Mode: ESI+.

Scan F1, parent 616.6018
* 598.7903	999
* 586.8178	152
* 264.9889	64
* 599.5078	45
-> Composition C41H78NO2+; not identified further. A better scan would help confirm this. Some main peaks are unassigned, so the spectrum may be mixed. It comes off at 63.3 min.

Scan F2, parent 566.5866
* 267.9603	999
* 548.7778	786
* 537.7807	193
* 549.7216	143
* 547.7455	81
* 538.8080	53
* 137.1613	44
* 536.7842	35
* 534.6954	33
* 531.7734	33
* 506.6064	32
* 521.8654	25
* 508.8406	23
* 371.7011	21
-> Best ion formula, uncertain: C37H76NO2+. A better scan would help confirm this. It comes off at 62.9 min.

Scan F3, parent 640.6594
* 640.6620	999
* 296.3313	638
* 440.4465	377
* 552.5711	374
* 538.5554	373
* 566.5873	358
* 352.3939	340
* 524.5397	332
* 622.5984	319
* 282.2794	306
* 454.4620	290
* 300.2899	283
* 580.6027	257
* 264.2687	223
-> Candidate ion formulas, none certain: C41H86NO3+ (90% of fragment height). It comes off at 63.0 min.

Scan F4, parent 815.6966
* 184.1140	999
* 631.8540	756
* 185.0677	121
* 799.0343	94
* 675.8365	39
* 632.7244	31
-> Best ion formula, uncertain: C47H96N2O6P+. A better scan would help confirm this. It comes off at 63.2 min.

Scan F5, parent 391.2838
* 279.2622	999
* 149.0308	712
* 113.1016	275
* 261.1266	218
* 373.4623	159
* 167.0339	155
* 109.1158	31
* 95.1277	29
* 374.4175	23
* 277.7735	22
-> Best ion formula, uncertain: C24H39O4+. A better scan would help confirm this. Some main peaks are unassigned, so the spectrum may be mixed. It comes off at 62.5 min.

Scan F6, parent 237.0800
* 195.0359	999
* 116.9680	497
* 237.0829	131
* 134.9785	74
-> Reads as calcium adduct ion (CaC8H21O3S+). It comes off at 62.6 min.

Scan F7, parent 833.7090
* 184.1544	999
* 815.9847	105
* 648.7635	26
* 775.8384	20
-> Best ion formula, uncertain: C47H98N2O7P+. A better scan would help confirm this. Some main peaks are unassigned, so the spectrum may be mixed. It comes off at 62.5 min.

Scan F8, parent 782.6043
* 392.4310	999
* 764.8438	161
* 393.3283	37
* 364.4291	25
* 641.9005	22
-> Best ion formula, uncertain: C45H85NO7P+. Some main peaks are unassigned, so the spectrum may be mixed. It comes off at 62.7 min.

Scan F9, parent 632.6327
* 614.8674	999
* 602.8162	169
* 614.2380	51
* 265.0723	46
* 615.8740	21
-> Composition C42H82NO2+; not identified further. A better scan would help confirm this. Some main peaks are unassigned, so the spectrum may be mixed. It comes off at 62.3 min.

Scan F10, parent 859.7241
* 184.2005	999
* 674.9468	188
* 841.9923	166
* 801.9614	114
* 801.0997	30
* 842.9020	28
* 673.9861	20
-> Best ion formula, uncertain: C49H100N2O7P+. A better scan would help confirm this. Some main peaks are unassigned, so the spectrum may be mixed. It comes off at 62.5 min.

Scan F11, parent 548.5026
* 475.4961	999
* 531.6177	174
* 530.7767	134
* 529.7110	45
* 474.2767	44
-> Best ion formula, uncertain: C35H66NO3+. A better scan would help confirm this. It comes off at 62.8 min.

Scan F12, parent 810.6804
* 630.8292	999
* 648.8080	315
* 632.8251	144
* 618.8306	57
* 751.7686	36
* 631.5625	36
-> Composition C48H92NO8+; not identified further. A better scan would help confirm this. Some main peaks are unassigned, so the spectrum may be mixed. It comes off at 63.3 min.

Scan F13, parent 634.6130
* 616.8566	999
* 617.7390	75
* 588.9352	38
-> Composition C41H80NO3+; not identified further. A better scan would help confirm this. Some main peaks are unassigned, so the spectrum may be mixed. It comes off at 63.3 min.

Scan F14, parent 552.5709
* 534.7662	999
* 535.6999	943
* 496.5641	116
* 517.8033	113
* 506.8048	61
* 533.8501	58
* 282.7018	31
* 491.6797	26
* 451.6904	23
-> Best ion formula, uncertain: C36H74NO2+. It comes off at 63.0 min.

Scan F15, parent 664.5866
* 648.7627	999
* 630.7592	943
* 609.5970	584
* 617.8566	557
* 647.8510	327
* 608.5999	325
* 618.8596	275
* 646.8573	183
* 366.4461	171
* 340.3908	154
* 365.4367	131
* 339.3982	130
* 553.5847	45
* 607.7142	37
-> Best ion formula, uncertain: C41H78NO5+. A better scan would help confirm this. Some main peaks are unassigned, so the spectrum may be mixed. It comes off at 62.6 min.

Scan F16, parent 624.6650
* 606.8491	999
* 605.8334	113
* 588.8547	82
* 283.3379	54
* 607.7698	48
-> Best ion formula, uncertain: C41H86NO2+. A better scan would help confirm this. It comes off at 63.3 min.

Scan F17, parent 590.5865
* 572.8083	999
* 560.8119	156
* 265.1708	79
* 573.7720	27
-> Composition C39H76NO2+; not identified further. A better scan would help confirm this. Some main peaks are unassigned, so the spectrum may be mixed. It comes off at 63.3 min.

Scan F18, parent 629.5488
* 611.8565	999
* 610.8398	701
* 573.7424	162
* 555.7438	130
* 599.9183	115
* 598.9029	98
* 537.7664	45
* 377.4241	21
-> Likely inorganic or metal-containing ion. A better scan would help confirm this. It comes off at 62.7 min.

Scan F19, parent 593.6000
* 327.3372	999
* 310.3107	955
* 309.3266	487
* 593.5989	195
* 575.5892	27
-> Likely CCCCCCCCCCCCCCCCCC(=O)NCCNC(=O)CCCCCCCCCCCCCCCCC or a close isomer (C38H76N2O2, [M+H]+). Likely class: Fatty Acyls. It comes off at 63.2 min.
Fragment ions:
  593.5989 C38H77N2O2+ precursor
  327.3372 C20H43N2O+
  310.3107 C20H40NO+
  309.3266 C20H41N2+
Structure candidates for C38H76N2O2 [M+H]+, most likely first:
  CCCCCCCCCCCCCCCCCC(=O)NCCNC(=O)CCCCCCCCCCCCCCCCC (0.74)
  other (0.26)

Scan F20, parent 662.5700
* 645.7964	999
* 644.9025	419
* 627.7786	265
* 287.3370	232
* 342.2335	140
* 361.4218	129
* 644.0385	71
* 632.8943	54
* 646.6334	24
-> Composition C41H76NO5+; not identified further. A better scan would help confirm this. Some main peaks are unassigned, so the spectrum may be mixed. It comes off at 62.7 min.

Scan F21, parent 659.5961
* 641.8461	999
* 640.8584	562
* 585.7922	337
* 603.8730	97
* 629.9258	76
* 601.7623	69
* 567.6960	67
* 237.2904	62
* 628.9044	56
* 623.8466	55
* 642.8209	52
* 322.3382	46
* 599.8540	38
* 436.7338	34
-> Composition C43H79O4+; not identified further. A better scan would help confirm this. It comes off at 62.5 min.

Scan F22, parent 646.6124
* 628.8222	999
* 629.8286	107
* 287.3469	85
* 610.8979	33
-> Composition C42H80NO3+; not identified further. A better scan would help confirm this. Some main peaks are unassigned, so the spectrum may be mixed. It comes off at 62.7 min.

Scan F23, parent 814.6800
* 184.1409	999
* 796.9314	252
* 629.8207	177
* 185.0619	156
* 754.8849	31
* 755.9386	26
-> Best ion formula, uncertain: C46H93N3O6P+. A better scan would help confirm this. Some main peaks are unassigned, so the spectrum may be mixed. It comes off at 62.5 min.

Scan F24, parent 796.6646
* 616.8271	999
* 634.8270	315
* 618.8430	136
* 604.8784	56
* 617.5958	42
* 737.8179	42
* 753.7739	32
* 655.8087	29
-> Composition C47H90NO8+; not identified further. A better scan would help confirm this. Some main peaks are unassigned, so the spectrum may be mixed. It comes off at 62.4 min.

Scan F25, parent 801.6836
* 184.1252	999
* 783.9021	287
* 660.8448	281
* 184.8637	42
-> Best ion formula, uncertain: C46H94N2O6P+. It comes off at 63.3 min.

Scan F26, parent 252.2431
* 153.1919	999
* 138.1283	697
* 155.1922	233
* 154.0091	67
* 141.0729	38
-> Best ion formula, uncertain: C15H30N3+. A better scan would help confirm this. Some main peaks are unassigned, so the spectrum may be mixed. It comes off at 62.6 min.

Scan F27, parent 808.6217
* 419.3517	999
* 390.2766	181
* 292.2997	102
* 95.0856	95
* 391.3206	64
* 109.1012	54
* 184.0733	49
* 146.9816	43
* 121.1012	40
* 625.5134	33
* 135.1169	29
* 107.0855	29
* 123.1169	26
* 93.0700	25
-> Best ion formula, uncertain: C47H87NO7P+. Likely class: Glycerophospholipids. It comes off at 62.4 min.
Fragment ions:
  419.3517 C27H47O3+
  391.3206 C25H43O3+
  292.2997 C20H38N+
  184.0733 C5H15NO4P+
  121.1012 C9H13+
  109.1012 C8H13+
  95.0856 C7H11+

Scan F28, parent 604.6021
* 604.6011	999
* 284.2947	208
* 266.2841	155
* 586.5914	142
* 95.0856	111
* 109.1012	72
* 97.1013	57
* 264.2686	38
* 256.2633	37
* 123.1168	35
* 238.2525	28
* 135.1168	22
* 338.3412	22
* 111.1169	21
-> Likely formula C40H79NO3 ([M+H-H2O]+, ion C40H78NO2+). Likely class: Sphingolipids. It comes off at 63.1 min.
Fragment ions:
  604.6011 C40H78NO2+ precursor
  586.5914 C40H76NO+ loss of H2O
  338.3412 C22H44NO+
  284.2947 C18H38NO+
  266.2841 C18H36N+
  264.2686 C18H34N+
  256.2633 C16H34NO+
  238.2525 C16H32N+
  135.1168 C10H15+
  123.1168 C9H15+
  111.1169 C8H15+
  109.1012 C8H13+
  97.1013 C7H13+
  95.0856 C7H11+

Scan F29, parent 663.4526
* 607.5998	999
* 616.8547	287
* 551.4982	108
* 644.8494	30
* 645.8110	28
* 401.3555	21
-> Best ion formula, uncertain: C42H64O4P+. A better scan would help confirm this. Some main peaks are unassigned, so the spectrum may be mixed. It comes off at 62.5 min.

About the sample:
Organism: Homo sapiens
Instrument: LTQ Orbitrap Velos
This injection: treatment: icMERS-CoV infection; material: primary human airway epithelial cells; method: lipidomics LC-MS/MS positive mode, HSS T3 column, LTQ Orbitrap Velos; time: 0 h
Project: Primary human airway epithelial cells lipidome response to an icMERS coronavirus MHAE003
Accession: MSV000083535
